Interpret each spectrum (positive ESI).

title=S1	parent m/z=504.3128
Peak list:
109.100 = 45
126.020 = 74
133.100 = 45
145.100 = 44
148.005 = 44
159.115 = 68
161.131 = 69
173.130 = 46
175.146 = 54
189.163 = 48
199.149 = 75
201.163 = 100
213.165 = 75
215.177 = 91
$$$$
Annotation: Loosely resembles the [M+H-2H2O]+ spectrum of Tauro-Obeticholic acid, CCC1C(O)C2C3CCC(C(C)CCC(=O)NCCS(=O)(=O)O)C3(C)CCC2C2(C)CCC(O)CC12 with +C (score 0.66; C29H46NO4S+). Eluted at 5.4 min.

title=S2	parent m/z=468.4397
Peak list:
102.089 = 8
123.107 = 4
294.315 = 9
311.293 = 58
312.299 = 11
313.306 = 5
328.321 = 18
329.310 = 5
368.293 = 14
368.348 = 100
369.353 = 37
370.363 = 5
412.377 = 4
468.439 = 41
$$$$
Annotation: [M+H]+ of C29H57NO3; a weak lead is CCCCCCCCCCCCCCCCCC(=O)OCCN1C(C)(C)CC(O)CC1(C)C or something close to it. Likely class: Fatty Acyls. Confidence 0.60. Eluted at 6.6 min.
Fragment ions: 102.089: C5H12NO+ | 294.315: C20H40N+ | 311.293: C20H39O2+ | 313.306: C20H41O2+ | 328.321: C20H42NO2+ | 368.348: C23H46NO2+ | 370.363: C23H48NO2+ loss of C6H10O | 412.377: C25H50NO3+ loss of C4H8 | 468.439: C29H58NO3+ precursor
Possible structures for C29H57NO3 [M+H]+ (probability): CCCCCCCCCCCCCCCCCC(=O)OCCN1C(C)(C)CC(O)CC1(C)C, p=0.60 | not listed, p=0.40

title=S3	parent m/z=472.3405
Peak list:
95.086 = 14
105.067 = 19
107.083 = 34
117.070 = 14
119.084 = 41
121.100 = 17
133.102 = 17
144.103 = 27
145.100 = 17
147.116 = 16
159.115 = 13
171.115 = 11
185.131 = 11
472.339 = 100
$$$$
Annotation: Best ion formula, uncertain: C29H46NO4+. Another ion of the same compound would help confirm this. Eluted at 5.8 min.

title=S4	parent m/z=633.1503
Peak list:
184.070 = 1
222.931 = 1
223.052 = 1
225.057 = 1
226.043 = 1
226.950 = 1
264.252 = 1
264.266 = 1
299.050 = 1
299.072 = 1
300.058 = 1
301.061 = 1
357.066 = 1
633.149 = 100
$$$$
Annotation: Likely siloxane background ion. This scan alone may not settle the call. Confidence 0.93. Eluted at 8.2 min.

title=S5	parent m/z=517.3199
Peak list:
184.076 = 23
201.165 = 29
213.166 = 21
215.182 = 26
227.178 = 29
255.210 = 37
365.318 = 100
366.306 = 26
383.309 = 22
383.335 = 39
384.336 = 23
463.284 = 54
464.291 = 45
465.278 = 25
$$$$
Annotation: Best ion formula, uncertain: C27H49O7S+. Likely class: Steroids and steroid derivatives. Confidence 0.84. Eluted at 5.5 min.
Fragment ions: 213.166: C13H25S+ | 215.182: C13H27S+ | 227.178: C17H23+ | 365.318: C24H45S+ | 383.335: C24H47OS+ | 463.284: C27H43O4S+ loss of 3 H2O

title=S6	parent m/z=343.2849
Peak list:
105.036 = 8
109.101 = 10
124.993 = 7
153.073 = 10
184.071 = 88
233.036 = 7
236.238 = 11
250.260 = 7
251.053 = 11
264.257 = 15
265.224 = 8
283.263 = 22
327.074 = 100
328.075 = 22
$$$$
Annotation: Precursor loses C2H4O2 to 283.263. Small ions: 109.101 C8H13+. Eluted at 6.2 min.

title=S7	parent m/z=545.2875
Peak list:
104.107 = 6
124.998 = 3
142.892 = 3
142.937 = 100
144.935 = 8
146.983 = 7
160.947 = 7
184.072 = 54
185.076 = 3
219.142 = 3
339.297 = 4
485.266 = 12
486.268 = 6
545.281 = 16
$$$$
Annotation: Precursor loses C2H4O2 to 485.266. Small ions: 104.107 C5H14NO+. Eluted at 6.1 min.

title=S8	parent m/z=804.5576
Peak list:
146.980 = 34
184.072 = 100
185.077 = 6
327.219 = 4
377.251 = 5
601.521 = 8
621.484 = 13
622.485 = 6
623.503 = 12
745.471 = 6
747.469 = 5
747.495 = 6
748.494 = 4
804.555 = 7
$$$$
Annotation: Probably PC 38:7, C46H78NO8P, as [M+H]+. This scan alone may not settle the call. Confidence 0.80. Eluted at 7.6 min.
Fragment ions: 184.072: C5H15NO4P+ | 601.521: C39H69O4+ | 745.471: C43H70O8P+ loss of C3H9N | 747.495: C43H72O8P+ loss of C3H7N | 748.494: C42H71NO8P+ loss of C4H8 | 804.555: C46H79NO8P+ precursor

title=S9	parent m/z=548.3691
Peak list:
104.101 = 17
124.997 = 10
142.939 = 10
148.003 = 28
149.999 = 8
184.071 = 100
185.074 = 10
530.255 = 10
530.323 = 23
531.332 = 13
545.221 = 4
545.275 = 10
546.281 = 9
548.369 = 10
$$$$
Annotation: A weak lead: LPC 20:2 or its isomer PC O-20:2, C28H54NO7P, [M+H]+. Confidence 0.56. Eluted at 6.2 min.
Fragment ions: 184.071: C5H15NO4P+ | 548.369: C28H55NO7P+ precursor

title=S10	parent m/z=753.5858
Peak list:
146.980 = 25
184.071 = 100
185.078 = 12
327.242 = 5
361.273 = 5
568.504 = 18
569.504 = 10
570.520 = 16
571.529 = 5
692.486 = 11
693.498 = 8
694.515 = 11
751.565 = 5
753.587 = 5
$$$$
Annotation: Best ion formula, uncertain: C41H83N2NaO6P+. Confidence 0.81. Eluted at 7.6 min.
Fragment ions: 694.515: C38H74NNaO6P+ loss of C3H9N | 753.587: C41H83N2NaO6P+ precursor

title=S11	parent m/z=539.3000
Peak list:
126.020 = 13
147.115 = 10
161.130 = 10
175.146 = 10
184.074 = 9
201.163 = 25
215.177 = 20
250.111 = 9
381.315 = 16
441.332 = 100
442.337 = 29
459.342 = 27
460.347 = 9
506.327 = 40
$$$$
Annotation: Likely formula C27H48O7S ([M+Na]+, ion C27H48NaO7S+). Confidence 0.90. Eluted at 5.5 min.
Fragment ions: 147.115: C11H15+ | 201.163: C15H21+ | 441.332: C27H46NaO3+ loss of H2O4S | 459.342: C27H48NaO4+ loss of SO3

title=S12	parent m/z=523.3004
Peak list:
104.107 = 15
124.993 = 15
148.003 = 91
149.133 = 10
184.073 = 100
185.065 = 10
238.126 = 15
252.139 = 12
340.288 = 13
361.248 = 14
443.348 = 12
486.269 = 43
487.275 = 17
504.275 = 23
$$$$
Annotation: Precursor loses C6H10O5 to 361.248. Small ions: 149.133 C11H17+, 104.107 C5H14NO+. Eluted at 6.2 min.

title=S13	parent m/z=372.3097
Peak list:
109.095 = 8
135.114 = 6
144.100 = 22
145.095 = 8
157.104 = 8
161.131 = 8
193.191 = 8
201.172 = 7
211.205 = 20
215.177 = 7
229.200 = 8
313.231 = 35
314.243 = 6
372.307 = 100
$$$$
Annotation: Best ion formula, uncertain: C21H42NO4+. Eluted at 5.5 min.

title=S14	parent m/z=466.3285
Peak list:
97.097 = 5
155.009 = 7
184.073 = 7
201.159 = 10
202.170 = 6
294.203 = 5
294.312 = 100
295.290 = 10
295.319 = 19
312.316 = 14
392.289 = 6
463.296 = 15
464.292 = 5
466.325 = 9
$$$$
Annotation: Probably LPE O-18:1, C23H48NO6P, as [M+H]+. Confidence 0.73. Eluted at 6.5 min.
Fragment ions: 155.009: C3H8O5P+ | 294.312: C20H40N+ | 392.289: C20H43NO4P+ loss of C3H6O2 | 466.325: C23H49NO6P+ precursor

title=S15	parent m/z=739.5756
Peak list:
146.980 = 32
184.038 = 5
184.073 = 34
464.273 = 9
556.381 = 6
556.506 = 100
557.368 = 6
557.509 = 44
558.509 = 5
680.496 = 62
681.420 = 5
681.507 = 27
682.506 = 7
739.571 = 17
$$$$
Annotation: Likely formula C40H81N2O6P ([M+Na]+, ion C40H81N2NaO6P+). Confidence 0.91. Eluted at 7.4 min.
Fragment ions: 557.368: C27H55N2NaO6P+ | 680.496: C37H72NNaO6P+ loss of C3H9N | 682.506: C37H74NNaO6P+ loss of C3H7N | 739.571: C40H81N2NaO6P+ precursor

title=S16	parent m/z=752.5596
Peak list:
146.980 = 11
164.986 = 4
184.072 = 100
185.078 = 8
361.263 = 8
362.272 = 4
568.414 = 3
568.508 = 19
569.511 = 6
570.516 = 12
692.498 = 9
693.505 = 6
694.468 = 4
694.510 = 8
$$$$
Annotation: Best ion formula, uncertain: C43H79NO7P+. Eluted at 7.5 min.
Fragment ions: 184.072: C5H15NO4P+ | 568.508: C38H66NO2+ | 692.498: C40H71NO6P+ loss of C3H8O | 694.510: C40H73NO6P+ loss of C3H6O

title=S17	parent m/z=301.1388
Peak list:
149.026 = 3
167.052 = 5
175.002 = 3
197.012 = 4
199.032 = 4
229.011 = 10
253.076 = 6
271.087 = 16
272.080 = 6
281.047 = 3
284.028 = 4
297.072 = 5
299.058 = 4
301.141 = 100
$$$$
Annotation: Best ion formula, uncertain: C16H22NaO4+. This scan alone may not settle the call. Eluted at 6.3 min.

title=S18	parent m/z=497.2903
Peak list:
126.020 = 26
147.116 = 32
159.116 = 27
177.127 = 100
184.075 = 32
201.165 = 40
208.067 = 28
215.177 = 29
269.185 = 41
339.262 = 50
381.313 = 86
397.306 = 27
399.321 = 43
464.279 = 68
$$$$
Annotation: No annotation. Eluted at 5.6 min.

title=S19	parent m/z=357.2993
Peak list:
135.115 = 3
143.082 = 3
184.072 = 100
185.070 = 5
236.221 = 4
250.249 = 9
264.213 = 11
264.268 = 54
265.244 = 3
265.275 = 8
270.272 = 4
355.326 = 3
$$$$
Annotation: Candidate ion formulas, none certain: C22H37N4+ (62% of fragment height). Eluted at 8.2 min.

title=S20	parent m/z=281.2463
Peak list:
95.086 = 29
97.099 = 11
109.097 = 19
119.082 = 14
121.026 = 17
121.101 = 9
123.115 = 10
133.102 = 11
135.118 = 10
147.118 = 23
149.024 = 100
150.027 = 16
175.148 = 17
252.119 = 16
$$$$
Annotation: Best ion formula, uncertain: C18H33O2+. Much of the strong signal is not assigned to this ion. Eluted at 7.3 min.

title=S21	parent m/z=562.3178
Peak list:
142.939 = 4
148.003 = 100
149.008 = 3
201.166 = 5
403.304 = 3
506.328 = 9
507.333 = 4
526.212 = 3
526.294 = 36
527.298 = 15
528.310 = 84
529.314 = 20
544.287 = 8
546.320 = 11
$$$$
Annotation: Best ion formula, uncertain: C29H49NNaO6S+. This scan alone may not settle the call. Confidence 0.72. Eluted at 5.4 min.
Fragment ions: 201.166: C12H25S+

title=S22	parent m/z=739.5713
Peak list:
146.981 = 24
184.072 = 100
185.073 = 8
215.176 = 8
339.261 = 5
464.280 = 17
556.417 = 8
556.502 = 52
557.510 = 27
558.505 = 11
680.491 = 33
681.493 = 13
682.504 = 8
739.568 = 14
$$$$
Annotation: Best ion formula, uncertain: C40H81N2NaO6P+. Confidence 0.56. Eluted at 7.9 min.
Fragment ions: 146.981: C2H5NaO4P+ | 680.491: C37H72NNaO6P+ loss of C3H9N | 682.504: C37H74NNaO6P+ loss of C3H7N | 739.568: C40H81N2NaO6P+ precursor

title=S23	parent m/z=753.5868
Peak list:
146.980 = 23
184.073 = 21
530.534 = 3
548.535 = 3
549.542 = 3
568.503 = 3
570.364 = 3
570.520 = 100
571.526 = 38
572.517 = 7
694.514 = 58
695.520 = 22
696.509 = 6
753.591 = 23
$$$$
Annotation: Probably SM 36:1;O2, C41H83N2O6P, as [M+Na]+. Confidence 0.90. Eluted at 8.1 min.
Fragment ions: 694.514: C38H74NNaO6P+ loss of C3H9N | 753.591: C41H83N2NaO6P+ precursor

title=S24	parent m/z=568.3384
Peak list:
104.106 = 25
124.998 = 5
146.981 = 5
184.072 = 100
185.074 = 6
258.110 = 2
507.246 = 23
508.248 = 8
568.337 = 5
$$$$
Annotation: Probably LPC 22:6, C30H50NO7P, as [M+H]+. Confidence 0.86. Eluted at 5.8 min.
Fragment ions: 104.106: C5H14NO+ | 124.998: C2H6O4P+ | 184.072: C5H15NO4P+ | 568.337: C30H51NO7P+ precursor

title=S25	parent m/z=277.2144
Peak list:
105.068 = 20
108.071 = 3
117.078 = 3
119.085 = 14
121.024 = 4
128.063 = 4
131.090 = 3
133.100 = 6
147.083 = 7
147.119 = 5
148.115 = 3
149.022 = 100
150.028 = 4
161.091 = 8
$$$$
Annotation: The ion is C18H29O2+. This scan alone may not settle the call. Much of the strong signal is not assigned to this ion. Eluted at 7.1 min.

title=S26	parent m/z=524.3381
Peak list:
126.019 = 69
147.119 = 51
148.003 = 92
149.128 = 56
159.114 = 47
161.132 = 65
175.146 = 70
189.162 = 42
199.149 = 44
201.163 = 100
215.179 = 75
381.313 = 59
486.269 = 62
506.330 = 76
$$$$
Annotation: Likely formula C29H51NO6S ([M+H-H2O]+, ion C29H50NO5S+). This scan alone may not settle the call. Confidence 0.73. Eluted at 5.4 min.
Fragment ions: 126.019: C5H4NO3+ | 147.119: C8H19S+ | 159.114: C12H15+ | 161.132: C12H17+ | 175.146: C13H19+ | 189.162: C14H21+ | 199.149: C12H23S+ | 201.163: C15H21+ | 215.179: C16H23+ | 506.330: C29H48NO4S+ loss of H2O
Possible structures for C29H51NO6S [M+H-H2O]+ (probability): 3alpha,7alpha-dihydroxy-5beta-cholestan-26-oyl taurine, CC(CCCC(C)C1CCC2C3C(O)CC4CC(O)CCC4(C)C3CCC12C)C(=O)NCCS(=O)(=O)O, p=0.20 | not listed, p=0.80

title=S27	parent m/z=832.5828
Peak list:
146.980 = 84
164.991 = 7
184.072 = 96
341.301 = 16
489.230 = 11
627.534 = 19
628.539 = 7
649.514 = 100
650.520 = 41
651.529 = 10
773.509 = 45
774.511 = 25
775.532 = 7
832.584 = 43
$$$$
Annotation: Best ion formula, uncertain: C46H84NNaO8P+. Likely class: Glycerophospholipids. Confidence 0.61. Eluted at 8.0 min.
Fragment ions: 146.980: C2H5NaO4P+ | 164.991: C2H7NaO5P+ | 341.301: C21H41O3+ | 773.509: C43H75NaO8P+ loss of C3H9N | 832.584: C46H84NNaO8P+ precursor

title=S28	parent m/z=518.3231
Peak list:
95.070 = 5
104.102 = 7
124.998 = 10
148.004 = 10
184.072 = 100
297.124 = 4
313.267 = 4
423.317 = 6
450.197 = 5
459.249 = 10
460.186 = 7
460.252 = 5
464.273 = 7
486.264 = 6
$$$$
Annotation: A weak lead: LPC 18:3, C26H48NO7P, [M+H]+. Confidence 0.56. Eluted at 5.9 min.
Fragment ions: 124.998: C2H6O4P+ | 184.072: C5H15NO4P+ | 459.249: C23H40O7P+ loss of C3H9N | 464.273: C22H43NO7P+ loss of C4H6

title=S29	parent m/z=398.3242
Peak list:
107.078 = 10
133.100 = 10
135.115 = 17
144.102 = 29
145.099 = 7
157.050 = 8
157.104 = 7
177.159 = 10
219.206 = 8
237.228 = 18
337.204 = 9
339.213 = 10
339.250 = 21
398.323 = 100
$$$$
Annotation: The ion is C23H44NO4+. This scan alone may not settle the call. Eluted at 5.6 min.

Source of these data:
Source given for the study: animalia
Mass spectrometer: maXis
Preparation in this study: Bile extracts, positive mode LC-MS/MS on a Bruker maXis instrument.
Method: positive mode LC-MS/MS, maXis
Material: bile
Title: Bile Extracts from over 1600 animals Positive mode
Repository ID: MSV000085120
